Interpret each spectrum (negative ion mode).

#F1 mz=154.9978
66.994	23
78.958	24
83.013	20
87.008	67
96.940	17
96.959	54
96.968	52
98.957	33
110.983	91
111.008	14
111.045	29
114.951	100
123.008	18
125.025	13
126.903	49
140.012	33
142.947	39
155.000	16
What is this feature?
Unknown. The spectrum may be mixed. Elutes at 256 s. Collision energy 40.

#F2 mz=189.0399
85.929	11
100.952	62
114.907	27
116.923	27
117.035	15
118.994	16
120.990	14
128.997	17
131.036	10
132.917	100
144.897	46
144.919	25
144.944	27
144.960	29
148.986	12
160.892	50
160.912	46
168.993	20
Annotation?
Likely inorganic or metal-containing ion. The spectrum may be mixed. Elutes at 256 s. Collision energy 40.

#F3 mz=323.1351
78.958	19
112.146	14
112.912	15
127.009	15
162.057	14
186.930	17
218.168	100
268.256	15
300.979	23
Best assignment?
Best ion formula, uncertain: C13H23O9-. A better scan would help confirm this. Some main peaks are unassigned, so the spectrum may be mixed. The spectrum may be mixed. Elutes at 267 s. Collision energy 40.

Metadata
Organism or sample type: Triticum aestivum
Acquired on: Thermo Q Exactive HF-X Orbitrap
Method: negative polarity, C18
Material: grain
Extract: 80% methanol
Strain: Zhoumai 22
Sample: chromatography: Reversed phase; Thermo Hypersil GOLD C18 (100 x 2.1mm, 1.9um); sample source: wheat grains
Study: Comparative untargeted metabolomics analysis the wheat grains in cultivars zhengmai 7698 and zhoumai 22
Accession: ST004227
